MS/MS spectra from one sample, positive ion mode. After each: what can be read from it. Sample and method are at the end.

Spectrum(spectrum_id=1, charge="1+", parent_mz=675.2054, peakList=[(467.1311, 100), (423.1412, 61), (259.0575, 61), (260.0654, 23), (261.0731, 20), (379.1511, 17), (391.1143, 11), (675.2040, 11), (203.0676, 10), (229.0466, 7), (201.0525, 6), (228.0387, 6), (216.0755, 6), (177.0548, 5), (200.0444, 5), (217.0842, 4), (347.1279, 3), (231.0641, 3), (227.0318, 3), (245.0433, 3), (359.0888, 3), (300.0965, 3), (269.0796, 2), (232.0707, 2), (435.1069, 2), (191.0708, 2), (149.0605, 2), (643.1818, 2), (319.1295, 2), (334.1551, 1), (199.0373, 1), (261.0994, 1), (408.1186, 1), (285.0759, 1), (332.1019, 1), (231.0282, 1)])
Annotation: C34H36NaO13+; most likely C34H36O13 as [M+Na]+. No structure assigned. Estimated probability 0.87. RT 304 s.
Peaks:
675.2040 precursor
467.1311 C23H24NaO9+
423.1412 C22H24NaO7+
391.1143 C21H20NaO6+
379.1511 C21H24NaO5+
261.0731 C12H14NaO5+
260.0654 C12H13NaO5+•
259.0575 C12H12NaO5+
229.0466 C11H10NaO4+
217.0842 C11H14NaO3+
203.0676 C10H12NaO3+
201.0525 C10H10NaO3+
177.0548 C10H9O3+

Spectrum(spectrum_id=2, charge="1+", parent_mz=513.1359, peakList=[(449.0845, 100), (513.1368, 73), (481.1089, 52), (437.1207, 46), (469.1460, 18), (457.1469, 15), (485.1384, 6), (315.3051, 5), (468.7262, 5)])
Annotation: Tentative formulas, best first: C21H25N2O13+ 0.19. Neutral losses: CO2 to 469.1460. RT 313 s.

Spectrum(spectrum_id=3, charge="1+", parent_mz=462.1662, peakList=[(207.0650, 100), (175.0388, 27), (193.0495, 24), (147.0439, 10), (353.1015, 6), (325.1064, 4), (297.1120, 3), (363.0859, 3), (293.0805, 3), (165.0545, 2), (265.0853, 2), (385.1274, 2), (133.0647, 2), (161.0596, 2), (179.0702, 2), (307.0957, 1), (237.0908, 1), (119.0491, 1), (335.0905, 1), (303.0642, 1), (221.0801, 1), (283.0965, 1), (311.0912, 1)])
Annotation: Tentative formulas, best first: C25H24N3O6+ 0.16. RT 301 s.

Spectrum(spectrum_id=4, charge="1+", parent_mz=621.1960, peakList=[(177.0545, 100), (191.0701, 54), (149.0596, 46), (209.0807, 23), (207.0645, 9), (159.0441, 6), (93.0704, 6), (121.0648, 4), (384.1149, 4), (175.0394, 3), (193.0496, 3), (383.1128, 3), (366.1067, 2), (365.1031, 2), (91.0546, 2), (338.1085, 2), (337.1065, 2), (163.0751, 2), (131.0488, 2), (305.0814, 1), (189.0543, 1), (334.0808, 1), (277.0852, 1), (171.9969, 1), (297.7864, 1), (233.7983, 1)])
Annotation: C33H33O12+; most likely C33H32O12 as [M+H]+. No structure assigned. This ion alone may not settle the call. Estimated probability 0.85. RT 305 s.
Peaks:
209.0807 C11H13O4+
207.0645 C11H11O4+
191.0701 C11H11O3+
177.0545 C10H9O3+
159.0441 C10H7O2+
149.0596 C9H9O2+
93.0704 C7H9+

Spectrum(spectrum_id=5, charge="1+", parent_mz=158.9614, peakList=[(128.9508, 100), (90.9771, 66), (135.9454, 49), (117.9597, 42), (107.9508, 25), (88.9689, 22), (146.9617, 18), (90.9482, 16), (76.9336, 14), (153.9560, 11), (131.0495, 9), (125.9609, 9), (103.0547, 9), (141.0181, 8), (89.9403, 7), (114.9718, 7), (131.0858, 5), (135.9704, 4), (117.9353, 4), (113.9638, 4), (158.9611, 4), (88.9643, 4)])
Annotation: Reads as inorganic or metal-containing ion. Estimated probability 0.80. RT 314 s.

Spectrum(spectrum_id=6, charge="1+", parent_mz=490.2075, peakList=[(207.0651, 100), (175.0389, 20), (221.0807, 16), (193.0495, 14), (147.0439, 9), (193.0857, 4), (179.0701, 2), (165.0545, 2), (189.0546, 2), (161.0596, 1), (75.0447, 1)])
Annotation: Ion formula probably C25H32NO9+. Estimated probability 0.51. RT 303 s.
Peaks:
221.0807 C12H13O4+
207.0651 C11H11O4+
193.0857 C11H13O3+
193.0495 C10H9O4+
175.0389 C10H7O3+
147.0439 C9H7O2+

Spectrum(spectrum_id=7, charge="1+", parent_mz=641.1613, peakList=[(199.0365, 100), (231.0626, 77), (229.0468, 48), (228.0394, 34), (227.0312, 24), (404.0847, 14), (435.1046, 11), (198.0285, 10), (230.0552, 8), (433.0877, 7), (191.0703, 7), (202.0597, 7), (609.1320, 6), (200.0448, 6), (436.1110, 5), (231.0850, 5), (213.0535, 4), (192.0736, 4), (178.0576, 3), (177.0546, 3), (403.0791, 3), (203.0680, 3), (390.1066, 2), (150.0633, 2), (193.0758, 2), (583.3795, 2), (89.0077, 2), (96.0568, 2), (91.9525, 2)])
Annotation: Ion formula probably C33H30NaO12+. This ion alone may not settle the call. Estimated probability 0.67. RT 305 s.
Peaks:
435.1046 C22H20NaO8+
231.0850 C8H16NaO6+
231.0626 C11H12NaO4+
229.0468 C11H10NaO4+
228.0394 C11H9NaO4+•
227.0312 C11H8NaO4+
199.0365 C10H8NaO3+
198.0285 C10H7NaO3+•
191.0703 C11H11O3+

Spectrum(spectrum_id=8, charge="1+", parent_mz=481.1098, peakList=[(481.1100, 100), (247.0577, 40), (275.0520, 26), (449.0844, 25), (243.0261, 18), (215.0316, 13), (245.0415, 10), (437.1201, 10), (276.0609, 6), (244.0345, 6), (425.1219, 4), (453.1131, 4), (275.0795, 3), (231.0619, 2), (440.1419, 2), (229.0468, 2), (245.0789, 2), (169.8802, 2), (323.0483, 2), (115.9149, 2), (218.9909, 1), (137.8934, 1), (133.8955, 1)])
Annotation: C23H22NaO10+; most likely C23H22O10 as [M+Na]+. No structure assigned. Estimated probability 0.88. RT 312 s.
Peaks:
481.1100 precursor
449.0844 C22H18NaO9+
437.1201 C22H22NaO8+
425.1219 C21H22NaO8+
276.0609 C12H13NaO6+•
275.0520 C12H12NaO6+
247.0577 C11H12NaO5+
245.0789 C12H14NaO4+
245.0415 C11H10NaO5+
244.0345 C11H9NaO5+•
243.0261 C11H8NaO5+
229.0468 C11H10NaO4+
215.0316 C10H8NaO4+

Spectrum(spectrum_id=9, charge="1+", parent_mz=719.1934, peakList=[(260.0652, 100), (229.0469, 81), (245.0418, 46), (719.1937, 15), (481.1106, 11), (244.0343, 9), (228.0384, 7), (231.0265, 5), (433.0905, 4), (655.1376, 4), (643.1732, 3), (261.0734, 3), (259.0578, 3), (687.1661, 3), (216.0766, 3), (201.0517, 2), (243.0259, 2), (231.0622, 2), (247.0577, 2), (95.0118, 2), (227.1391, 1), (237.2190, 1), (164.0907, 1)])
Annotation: Ion formula probably C35H36NaO15+. This ion alone may not settle the call. Estimated probability 0.71. RT 305 s.
Peaks:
719.1937 precursor
481.1106 C23H22NaO10+
433.0905 C22H18NaO8+
260.0652 C12H13NaO5+•
245.0418 C11H10NaO5+
231.0265 C10H8NaO5+
229.0469 C11H10NaO4+

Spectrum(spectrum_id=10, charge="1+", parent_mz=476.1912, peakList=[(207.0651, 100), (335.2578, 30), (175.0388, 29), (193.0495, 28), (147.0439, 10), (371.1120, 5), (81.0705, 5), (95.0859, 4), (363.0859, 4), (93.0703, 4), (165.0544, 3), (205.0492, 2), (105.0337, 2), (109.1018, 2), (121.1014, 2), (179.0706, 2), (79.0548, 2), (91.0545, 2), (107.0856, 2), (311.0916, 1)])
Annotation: Ion formula probably C24H30NO9+. This ion alone may not settle the call. Estimated probability 0.61. RT 308 s.
Peaks:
371.1120 C20H19O7+
207.0651 C11H11O4+
193.0495 C10H9O4+
175.0388 C10H7O3+
147.0439 C9H7O2+
95.0859 C7H11+
81.0705 C6H9+

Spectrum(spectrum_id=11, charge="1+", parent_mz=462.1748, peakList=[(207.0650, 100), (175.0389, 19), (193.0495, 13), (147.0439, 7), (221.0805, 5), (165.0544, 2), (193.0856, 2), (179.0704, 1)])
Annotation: C23H28NO9+; most likely C23H24O9 as [M+NH4]+. No structure assigned. Estimated probability 0.80. RT 304 s.
Peaks:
221.0805 C12H13O4+
207.0650 C11H11O4+
193.0495 C10H9O4+
175.0389 C10H7O3+
147.0439 C9H7O2+

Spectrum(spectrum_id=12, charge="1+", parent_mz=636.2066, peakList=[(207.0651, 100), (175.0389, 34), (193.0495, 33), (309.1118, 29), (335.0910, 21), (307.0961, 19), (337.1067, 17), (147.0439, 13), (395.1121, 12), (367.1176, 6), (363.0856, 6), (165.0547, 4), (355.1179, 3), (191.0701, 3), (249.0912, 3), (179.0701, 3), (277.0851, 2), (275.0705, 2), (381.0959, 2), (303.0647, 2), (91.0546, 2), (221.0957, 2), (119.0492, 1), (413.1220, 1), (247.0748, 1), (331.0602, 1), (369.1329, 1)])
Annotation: Ion formula probably C33H34NO12+. Estimated probability 0.78. RT 307 s.
Peaks:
395.1121 C22H19O7+
367.1176 C21H19O6+
363.0856 C21H15O6+
337.1067 C20H17O5+
335.0910 C20H15O5+
309.1118 C19H17O4+
307.0961 C19H15O4+
207.0651 C11H11O4+
193.0495 C10H9O4+
175.0389 C10H7O3+
165.0547 C9H9O3+
147.0439 C9H7O2+

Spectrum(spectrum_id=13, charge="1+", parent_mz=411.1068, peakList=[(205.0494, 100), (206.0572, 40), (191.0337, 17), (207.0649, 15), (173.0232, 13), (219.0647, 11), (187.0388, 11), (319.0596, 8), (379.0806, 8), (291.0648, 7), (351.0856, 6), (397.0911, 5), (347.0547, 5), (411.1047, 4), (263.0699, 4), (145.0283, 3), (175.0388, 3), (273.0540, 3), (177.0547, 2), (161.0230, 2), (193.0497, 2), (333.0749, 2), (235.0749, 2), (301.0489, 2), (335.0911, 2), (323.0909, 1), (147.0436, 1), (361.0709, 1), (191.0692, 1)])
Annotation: Ion formula probably C22H19O8+. Estimated probability 0.52. RT 311 s.
Peaks:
411.1047 precursor
397.0911 C21H17O8+
379.0806 C21H15O7+
351.0856 C20H15O6+
347.0547 C20H11O6+
319.0596 C19H11O5+
291.0648 C18H11O4+
219.0647 C12H11O4+
207.0649 C11H11O4+
206.0572 C11H10O4+•
205.0494 C11H9O4+
191.0337 C10H7O4+
187.0388 C11H7O3+

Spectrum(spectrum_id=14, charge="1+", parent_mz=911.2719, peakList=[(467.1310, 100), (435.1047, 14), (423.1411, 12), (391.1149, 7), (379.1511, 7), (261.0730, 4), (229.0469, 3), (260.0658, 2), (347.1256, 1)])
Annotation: Ion formula probably C46H48NaO18+. Estimated probability 0.81. RT 307 s.
Peaks:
467.1310 C23H24NaO9+
435.1047 C22H20NaO8+
423.1411 C22H24NaO7+
391.1149 C21H20NaO6+
379.1511 C21H24NaO5+

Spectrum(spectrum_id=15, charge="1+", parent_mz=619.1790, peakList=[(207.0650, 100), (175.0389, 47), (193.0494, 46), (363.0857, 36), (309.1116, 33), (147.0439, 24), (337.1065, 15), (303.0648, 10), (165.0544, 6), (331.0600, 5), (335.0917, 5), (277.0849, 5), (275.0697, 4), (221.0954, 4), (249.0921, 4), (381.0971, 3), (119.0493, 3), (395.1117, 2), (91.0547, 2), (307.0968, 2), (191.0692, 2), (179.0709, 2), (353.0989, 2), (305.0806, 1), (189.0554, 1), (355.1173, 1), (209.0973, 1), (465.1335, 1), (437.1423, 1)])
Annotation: Ion formula probably C33H31O12+. Estimated probability 0.75. RT 314 s.
Peaks:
363.0857 C21H15O6+
337.1065 C20H17O5+
335.0917 C20H15O5+
331.0600 C20H11O5+
309.1116 C19H17O4+
303.0648 C19H11O4+
275.0697 C18H11O3+
221.0954 C16H13O+
207.0650 C11H11O4+
193.0494 C10H9O4+
175.0389 C10H7O3+
165.0544 C9H9O3+
147.0439 C9H7O2+

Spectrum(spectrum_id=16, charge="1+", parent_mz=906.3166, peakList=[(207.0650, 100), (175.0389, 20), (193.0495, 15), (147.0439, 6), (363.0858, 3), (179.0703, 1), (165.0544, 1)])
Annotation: Ion formula probably C46H52NO18+. This ion alone may not settle the call. Estimated probability 0.79. RT 307 s.
Peaks:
207.0650 C11H11O4+
193.0495 C10H9O4+
175.0389 C10H7O3+
147.0439 C9H7O2+

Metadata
Organism or sample type: Stachytarpheta cayennensis
MS platform: Q Exactive
Preparation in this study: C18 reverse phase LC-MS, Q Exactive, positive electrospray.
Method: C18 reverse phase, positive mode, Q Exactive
Latitude and longitude as deposited: 21.62 N, 158.02 W
Material: plant
Extract: methanol-water (4:1)
Study: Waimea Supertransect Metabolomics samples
